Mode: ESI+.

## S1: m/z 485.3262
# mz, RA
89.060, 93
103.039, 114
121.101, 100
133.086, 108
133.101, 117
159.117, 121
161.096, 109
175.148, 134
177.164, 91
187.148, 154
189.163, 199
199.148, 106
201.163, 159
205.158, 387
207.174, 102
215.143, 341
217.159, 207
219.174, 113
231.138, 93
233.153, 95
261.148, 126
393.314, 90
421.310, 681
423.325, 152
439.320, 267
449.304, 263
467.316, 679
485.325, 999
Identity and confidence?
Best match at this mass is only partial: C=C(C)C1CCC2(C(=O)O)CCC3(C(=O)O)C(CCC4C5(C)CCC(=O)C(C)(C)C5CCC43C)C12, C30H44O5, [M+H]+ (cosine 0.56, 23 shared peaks). Formula: undetermined. Low-mass fragments fit 159.117 C12H15+, 133.101 C10H13+, 121.101 C9H13+, 103.039 C4H7O3+, 89.060 C4H9O2+. RT = 5.1 min

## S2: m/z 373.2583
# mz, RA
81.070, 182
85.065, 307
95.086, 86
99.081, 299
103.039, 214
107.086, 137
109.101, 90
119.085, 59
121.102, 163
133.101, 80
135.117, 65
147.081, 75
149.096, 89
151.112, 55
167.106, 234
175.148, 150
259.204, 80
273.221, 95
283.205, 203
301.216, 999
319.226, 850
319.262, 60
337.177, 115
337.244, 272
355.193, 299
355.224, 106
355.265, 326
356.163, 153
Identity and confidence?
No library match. Formula: undetermined. Low-mass fragments fit 135.117 C10H15+, 133.101 C10H13+, 121.102 C9H13+, 119.085 C9H11+, 109.101 C8H13+, 107.086 C8H11+, 103.039 C4H7O3+, 95.086 C7H11+, 85.065 C5H9O+, 81.070 C6H9+. RT = 5.2 min

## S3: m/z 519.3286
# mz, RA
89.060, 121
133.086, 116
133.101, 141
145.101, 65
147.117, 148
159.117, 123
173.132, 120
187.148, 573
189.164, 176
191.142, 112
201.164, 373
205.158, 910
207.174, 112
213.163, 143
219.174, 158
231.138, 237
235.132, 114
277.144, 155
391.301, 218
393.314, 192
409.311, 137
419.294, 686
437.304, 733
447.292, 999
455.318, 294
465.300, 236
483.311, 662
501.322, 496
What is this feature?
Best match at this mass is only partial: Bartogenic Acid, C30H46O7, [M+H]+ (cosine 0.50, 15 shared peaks). Formula: undetermined. Low-mass fragments fit 173.132 C13H17+, 159.117 C12H15+, 147.117 C11H15+, 145.101 C11H13+, 133.101 C10H13+, 89.060 C4H9O2+. RT = 5.2 min

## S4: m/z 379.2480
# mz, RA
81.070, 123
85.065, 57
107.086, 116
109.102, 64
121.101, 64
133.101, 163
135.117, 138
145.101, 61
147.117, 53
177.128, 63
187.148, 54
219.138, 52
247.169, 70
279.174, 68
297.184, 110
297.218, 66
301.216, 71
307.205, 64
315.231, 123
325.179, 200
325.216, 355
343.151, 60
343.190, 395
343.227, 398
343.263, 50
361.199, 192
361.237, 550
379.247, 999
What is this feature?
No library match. Formula: undetermined. Low-mass fragments fit 147.117 C11H15+, 145.101 C11H13+, 135.117 C10H15+, 133.101 C10H13+, 121.101 C9H13+, 109.102 C8H13+, 107.086 C8H11+, 81.070 C6H9+. RT = 5.2 min

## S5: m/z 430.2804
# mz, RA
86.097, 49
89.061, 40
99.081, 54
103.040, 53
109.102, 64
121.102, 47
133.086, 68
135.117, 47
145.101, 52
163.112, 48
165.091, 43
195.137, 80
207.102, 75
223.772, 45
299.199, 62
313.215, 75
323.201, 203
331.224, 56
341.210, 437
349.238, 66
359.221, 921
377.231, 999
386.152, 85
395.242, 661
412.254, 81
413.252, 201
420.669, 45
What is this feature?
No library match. Formula: undetermined. Low-mass fragments fit 145.101 C11H13+, 109.102 C8H13+, 103.040 C4H7O3+, 99.081 C6H11O+. RT = 5.2 min

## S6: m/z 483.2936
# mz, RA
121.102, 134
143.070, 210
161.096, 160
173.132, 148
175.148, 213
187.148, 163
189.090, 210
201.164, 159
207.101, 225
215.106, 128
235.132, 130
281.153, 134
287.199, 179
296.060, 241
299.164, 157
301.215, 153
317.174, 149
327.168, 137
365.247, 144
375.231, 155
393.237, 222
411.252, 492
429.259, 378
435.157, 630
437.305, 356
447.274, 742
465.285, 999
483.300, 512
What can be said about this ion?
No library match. Formula: undetermined. Low-mass fragments fit 173.132 C13H17+, 121.102 C9H13+. RT = 5.3 min

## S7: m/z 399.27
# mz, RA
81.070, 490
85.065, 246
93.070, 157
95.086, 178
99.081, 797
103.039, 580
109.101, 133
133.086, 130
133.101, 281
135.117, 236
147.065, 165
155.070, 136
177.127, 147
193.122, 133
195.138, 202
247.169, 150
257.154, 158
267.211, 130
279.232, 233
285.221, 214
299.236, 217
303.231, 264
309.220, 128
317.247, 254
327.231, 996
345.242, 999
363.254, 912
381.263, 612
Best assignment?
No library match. Formula: undetermined. Low-mass fragments fit 135.117 C10H15+, 133.101 C10H13+, 109.101 C8H13+, 103.039 C4H7O3+, 95.086 C7H11+, 93.070 C7H9+, 81.070 C6H9+. RT = 5.3 min

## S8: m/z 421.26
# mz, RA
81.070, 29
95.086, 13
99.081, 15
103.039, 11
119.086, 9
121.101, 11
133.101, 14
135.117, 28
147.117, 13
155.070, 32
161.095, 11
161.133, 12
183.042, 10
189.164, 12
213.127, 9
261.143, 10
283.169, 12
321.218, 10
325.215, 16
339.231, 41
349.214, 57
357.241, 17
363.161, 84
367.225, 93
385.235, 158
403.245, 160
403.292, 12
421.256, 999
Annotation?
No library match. Formula: undetermined. Low-mass fragments fit 161.133 C12H17+, 147.117 C11H15+, 135.117 C10H15+, 133.101 C10H13+, 121.101 C9H13+, 119.086 C9H11+, 103.039 C4H7O3+, 95.086 C7H11+, 81.070 C6H9+. RT = 5.3 min

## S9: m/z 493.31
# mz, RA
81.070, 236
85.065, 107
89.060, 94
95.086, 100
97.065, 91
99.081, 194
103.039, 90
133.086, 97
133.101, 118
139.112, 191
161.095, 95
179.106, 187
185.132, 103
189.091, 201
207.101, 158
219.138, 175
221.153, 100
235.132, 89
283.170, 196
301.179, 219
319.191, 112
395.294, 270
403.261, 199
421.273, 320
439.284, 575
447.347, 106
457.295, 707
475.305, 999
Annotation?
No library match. Formula: undetermined. Low-mass fragments fit 133.101 C10H13+, 103.039 C4H7O3+, 95.086 C7H11+, 89.060 C4H9O2+, 81.070 C6H9+. RT = 5.3 min

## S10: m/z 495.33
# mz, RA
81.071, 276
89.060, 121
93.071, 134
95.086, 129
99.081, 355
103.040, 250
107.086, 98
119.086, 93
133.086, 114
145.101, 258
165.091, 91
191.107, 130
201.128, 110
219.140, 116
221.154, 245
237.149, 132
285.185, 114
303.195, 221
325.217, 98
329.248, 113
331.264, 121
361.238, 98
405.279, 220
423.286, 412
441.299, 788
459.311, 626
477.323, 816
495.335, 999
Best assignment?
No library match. Formula: undetermined. Low-mass fragments fit 145.101 C11H13+, 119.086 C9H11+, 107.086 C8H11+, 103.040 C4H7O3+, 95.086 C7H11+, 93.071 C7H9+, 89.060 C4H9O2+, 81.071 C6H9+. RT = 5.3 min

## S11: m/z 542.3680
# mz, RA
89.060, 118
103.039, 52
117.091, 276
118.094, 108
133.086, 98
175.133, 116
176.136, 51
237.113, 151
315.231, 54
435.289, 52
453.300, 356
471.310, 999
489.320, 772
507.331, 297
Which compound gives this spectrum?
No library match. Formula: undetermined. Low-mass fragments fit 103.039 C4H7O3+, 89.060 C4H9O2+. RT = 5.3 min

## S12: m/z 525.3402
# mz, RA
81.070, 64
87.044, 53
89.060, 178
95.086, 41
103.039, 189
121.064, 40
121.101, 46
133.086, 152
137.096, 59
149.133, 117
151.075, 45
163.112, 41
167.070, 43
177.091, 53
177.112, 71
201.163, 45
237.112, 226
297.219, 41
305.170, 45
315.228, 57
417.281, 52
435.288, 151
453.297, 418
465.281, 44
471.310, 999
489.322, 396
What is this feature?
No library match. Formula: undetermined. Low-mass fragments fit 149.133 C11H17+, 103.039 C4H7O3+, 89.060 C4H9O2+, 87.044 C4H7O2+, 81.070 C6H9+. Often a marker: 89.060 (polyethylene glycol unit); isomers are possible. RT = 5.3 min

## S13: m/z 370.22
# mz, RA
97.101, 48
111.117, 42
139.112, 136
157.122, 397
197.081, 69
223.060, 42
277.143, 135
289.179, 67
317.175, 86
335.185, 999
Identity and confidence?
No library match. Formula: undetermined. RT = 5.3 min

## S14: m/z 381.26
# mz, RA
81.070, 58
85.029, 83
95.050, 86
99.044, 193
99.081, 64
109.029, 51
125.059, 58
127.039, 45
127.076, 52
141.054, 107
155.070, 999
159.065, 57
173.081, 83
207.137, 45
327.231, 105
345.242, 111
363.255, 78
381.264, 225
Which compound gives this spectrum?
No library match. Formula: undetermined. Low-mass fragments fit 85.029 C4H5O2+, 81.070 C6H9+. RT = 5.3 min

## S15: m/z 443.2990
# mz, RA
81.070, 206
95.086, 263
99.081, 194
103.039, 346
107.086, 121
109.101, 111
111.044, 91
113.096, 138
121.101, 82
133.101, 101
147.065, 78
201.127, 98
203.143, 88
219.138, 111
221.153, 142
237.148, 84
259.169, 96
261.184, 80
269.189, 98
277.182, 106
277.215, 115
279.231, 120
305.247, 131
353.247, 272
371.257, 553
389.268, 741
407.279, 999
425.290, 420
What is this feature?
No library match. Formula: undetermined. Low-mass fragments fit 133.101 C10H13+, 121.101 C9H13+, 109.101 C8H13+, 107.086 C8H11+, 103.039 C4H7O3+, 95.086 C7H11+, 81.070 C6H9+. RT = 5.3 min

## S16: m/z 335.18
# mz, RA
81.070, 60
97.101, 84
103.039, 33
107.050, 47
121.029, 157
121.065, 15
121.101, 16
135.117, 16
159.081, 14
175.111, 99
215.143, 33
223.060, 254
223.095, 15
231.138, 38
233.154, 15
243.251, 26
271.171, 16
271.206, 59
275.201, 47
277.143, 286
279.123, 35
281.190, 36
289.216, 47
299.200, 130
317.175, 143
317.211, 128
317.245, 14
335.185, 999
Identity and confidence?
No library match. Formula: undetermined. Low-mass fragments fit 135.117 C10H15+, 121.101 C9H13+, 103.039 C4H7O3+, 97.101 C7H13+, 81.070 C6H9+. RT = 5.4 min

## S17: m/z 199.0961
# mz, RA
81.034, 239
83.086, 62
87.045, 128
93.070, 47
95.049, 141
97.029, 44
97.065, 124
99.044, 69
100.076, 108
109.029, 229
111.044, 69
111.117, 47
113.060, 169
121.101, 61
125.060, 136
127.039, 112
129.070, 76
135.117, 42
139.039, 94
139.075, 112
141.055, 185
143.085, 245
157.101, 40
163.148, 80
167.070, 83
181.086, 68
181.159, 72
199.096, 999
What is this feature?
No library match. Formula: undetermined. Low-mass fragments fit 121.101 C9H13+, 111.117 C8H15+, 93.070 C7H9+, 87.045 C4H7O2+, 83.086 C6H11+. RT = 5.4 min

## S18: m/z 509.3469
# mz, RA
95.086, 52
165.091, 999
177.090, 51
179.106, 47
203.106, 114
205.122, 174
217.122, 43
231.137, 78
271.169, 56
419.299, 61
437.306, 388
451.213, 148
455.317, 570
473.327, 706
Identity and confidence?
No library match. Formula: undetermined. Low-mass fragments fit 95.086 C7H11+. RT = 5.4 min

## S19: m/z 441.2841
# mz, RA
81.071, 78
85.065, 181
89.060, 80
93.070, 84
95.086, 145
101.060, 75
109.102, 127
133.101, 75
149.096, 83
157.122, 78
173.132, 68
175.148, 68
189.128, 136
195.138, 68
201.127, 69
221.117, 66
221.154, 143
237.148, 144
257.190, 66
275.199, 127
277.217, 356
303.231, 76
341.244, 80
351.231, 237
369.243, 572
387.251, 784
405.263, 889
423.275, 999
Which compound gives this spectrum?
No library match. Formula: undetermined. Low-mass fragments fit 173.132 C13H17+, 133.101 C10H13+, 109.102 C8H13+, 95.086 C7H11+, 93.070 C7H9+, 89.060 C4H9O2+, 81.071 C6H9+. RT = 5.4 min

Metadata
Organism: Homo sapiens
Acquired on: Q Exactive
This injection: method: Q Exactive; material: feces
Title: AMG SeedGrant
